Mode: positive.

{"spectrum": 1, "selectedIonMz": 258.2786, "precursorCharge": "1+", "mz_array": [57.0708,58.0655,76.0763,95.0858,109.1020,207.8768,225.8877,234.9197,236.9159,258.2783], "intensity_array": [47,540,58,67,51,45,112,54,95,999], "label": ["C4H9+","C3H8N+","C3H10NO+","C7H11+","C8H13+","","","","","C16H36NO+ precursor"]}
Interpretation: Ion formula probably C16H36NO+. Confidence 0.87. RT = 5.0 min.
Chance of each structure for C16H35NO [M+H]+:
  1-(tridecylamino)propan-2-ol, CCCCCCCCCCCCCNCC(C)O, p=0.11
  1-(6-methyldodecan-6-ylamino)propan-2-ol, CCCCCCC(C)(CCCCC)NCC(C)O, p=0.03
  something else, p=0.86

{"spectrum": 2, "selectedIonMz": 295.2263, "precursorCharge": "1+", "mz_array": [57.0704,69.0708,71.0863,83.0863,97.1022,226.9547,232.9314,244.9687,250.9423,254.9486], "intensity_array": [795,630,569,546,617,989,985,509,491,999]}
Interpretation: Ion formula probably C18H31O3+. Much of the strong signal is not assigned to this ion. RT = 5.0 min

{"spectrum": 3, "selectedIonMz": 304.2994, "precursorCharge": "1+", "mz_array": [58.0656,90.9774,91.0540,208.8846,212.2403,226.8965,253.8809,263.9065,280.8721,304.2989], "intensity_array": [159,86,456,65,241,41,53,40,35,999], "label": ["C3H8N+","","C7H7+","","","","","","","C21H38N+ precursor"]}
Interpretation: Benzododecinium, CCCCCCCCCCCC[N+](C)(C)Cc1ccccc1 or a close isomer (C21H38N, [M]+). Likely class: Benzene and substituted derivatives. This scan alone may not settle the call. Confidence 0.92. RT = 5.0 min.
Chance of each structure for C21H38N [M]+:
  Benzododecinium, CCCCCCCCCCCC[N+](C)(C)Cc1ccccc1, p=0.92
  something else, p=0.08

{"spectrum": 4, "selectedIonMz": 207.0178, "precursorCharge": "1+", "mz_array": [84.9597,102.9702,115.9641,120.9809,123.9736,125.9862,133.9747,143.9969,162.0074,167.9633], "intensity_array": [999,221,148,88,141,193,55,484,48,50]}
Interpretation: Reads as inorganic or metal-containing ion. Confidence 0.80. RT = 5.0 min

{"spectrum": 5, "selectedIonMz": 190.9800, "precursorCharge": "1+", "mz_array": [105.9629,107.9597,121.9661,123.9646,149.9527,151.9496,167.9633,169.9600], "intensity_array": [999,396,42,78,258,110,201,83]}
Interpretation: Reads as inorganic or metal-containing ion. Confidence 0.80. RT = 5.0 min

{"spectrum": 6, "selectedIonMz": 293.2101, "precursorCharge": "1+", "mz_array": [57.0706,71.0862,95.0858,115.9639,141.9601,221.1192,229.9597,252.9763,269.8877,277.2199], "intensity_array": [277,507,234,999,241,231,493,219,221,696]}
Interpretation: No formula scored well. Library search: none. RT = 5.0 min

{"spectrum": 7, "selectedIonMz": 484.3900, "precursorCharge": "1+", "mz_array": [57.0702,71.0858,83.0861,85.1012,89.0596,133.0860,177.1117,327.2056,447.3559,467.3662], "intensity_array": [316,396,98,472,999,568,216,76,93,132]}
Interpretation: Losses from the precursor: NH3 to 467.3662. No formula scored well. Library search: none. RT = 5.0 min

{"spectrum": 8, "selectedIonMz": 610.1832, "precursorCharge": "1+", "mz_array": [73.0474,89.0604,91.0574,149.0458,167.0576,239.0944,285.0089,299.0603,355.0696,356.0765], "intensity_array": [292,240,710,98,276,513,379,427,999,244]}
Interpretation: Reads as siloxane background ion. Confidence 0.95. RT = 5.1 min

{"spectrum": 9, "selectedIonMz": 528.4121, "precursorCharge": "1+", "mz_array": [57.0703,71.0857,73.0656,83.0856,85.1012,89.0596,117.0923,133.0860,177.1119,511.3847], "intensity_array": [309,423,59,102,390,999,60,600,178,70], "label": ["C4H9+","C5H11+","C4H9O+","C6H11+","C6H13+","C4H9O2+","","C6H13O3+","C8H17O4+","C26H55O9+ (NH3 lost)"]}
Interpretation: [M+NH4]+ of C26H54O9; a weak lead is CCCCCCCCCCOCCOCCOCCOCCOCCOCCOCCOCCO or something close to it. Likely class: Organooxygen compounds. Confidence 0.53. RT = 5.1 min.
Chance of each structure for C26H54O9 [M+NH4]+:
  CCCCCCCCCCOCCOCCOCCOCCOCCOCCOCCOCCO, p=0.41
  something else, p=0.59

{"spectrum": 10, "selectedIonMz": 572.4369, "precursorCharge": "1+", "mz_array": [57.0703,71.0857,73.0656,83.0855,85.1012,87.0448,89.0596,117.0921,133.0860,177.1121], "intensity_array": [302,324,60,81,371,100,999,64,557,149], "label": ["C4H9+","C5H11+","C4H9O+","C6H11+","C6H13+","C4H7O2+","C4H9O2+","C6H13O2+","C6H13O3+","C8H17O4+"]}
Interpretation: [M+NH4]+ of C28H58O10; a weak lead is CCCCCCCCCCOCCOCCOCCOCCOCCOCCOCCOCCOCCO or something close to it. Likely class: Organooxygen compounds. Confidence 0.53. RT = 5.1 min.
Chance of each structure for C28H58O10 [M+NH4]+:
  CCCCCCCCCCOCCOCCOCCOCCOCCOCCOCCOCCOCCO, p=0.46
  CC(C)CCCCCCCOCCOCCOCCOCCOCCOCCOCCOCCOCCO, p=0.04
  something else, p=0.50

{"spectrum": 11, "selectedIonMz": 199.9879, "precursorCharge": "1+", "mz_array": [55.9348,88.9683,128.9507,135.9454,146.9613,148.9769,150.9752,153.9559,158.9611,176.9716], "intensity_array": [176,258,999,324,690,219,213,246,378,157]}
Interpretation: Reads as inorganic or metal-containing ion. Confidence 0.80. RT = 5.1 min

{"spectrum": 12, "selectedIonMz": 291.2525, "precursorCharge": "1+", "mz_array": [57.0703,71.0858,85.1012,89.0596,133.0862,151.0966,267.8925,268.0635,269.0571,269.8902], "intensity_array": [541,732,668,999,192,555,119,102,400,142], "label": ["C4H9+","C5H11+","C6H13+","","","C6H15O4+","","","",""]}
Interpretation: [M+H]+ of C16H34O4; a weak lead is 2-[2-(2-decoxyethoxy)ethoxy]ethanol, CCCCCCCCCCOCCOCCOCCO or something close to it. Likely class: Organooxygen compounds. Confidence 0.51. RT = 5.1 min.
Chance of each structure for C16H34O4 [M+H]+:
  2-[2-(2-decoxyethoxy)ethoxy]ethanol, CCCCCCCCCCOCCOCCOCCO, p=0.51
  2-[2-(2-decan-2-yloxyethoxy)ethoxy]ethanol, CCCCCCCCC(C)OCCOCCOCCO, p=0.04
  something else, p=0.45

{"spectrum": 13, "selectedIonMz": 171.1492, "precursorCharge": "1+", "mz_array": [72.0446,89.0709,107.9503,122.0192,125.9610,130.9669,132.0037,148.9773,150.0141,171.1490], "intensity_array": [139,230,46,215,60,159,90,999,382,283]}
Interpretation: Ion formula probably C9H19N2O+. This scan alone may not settle the call. Much of the strong signal is not assigned to this ion. RT = 5.1 min

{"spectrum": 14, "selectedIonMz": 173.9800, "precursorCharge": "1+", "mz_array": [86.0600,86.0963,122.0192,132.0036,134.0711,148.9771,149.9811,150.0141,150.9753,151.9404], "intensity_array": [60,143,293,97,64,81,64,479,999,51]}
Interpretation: No formula scored well. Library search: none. RT = 5.1 min

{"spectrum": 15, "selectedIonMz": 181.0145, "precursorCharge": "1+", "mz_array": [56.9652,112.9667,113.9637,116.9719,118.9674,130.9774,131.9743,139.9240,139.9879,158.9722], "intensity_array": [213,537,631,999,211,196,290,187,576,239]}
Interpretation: Reads as inorganic or metal-containing ion. Confidence 0.80. RT = 5.1 min

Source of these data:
Acquired on: Q Exactive
Preparation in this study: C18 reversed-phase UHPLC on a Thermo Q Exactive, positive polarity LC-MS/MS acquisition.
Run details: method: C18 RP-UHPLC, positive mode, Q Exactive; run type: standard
Project: ONR HumanStudy
Tags: Sleep
Repository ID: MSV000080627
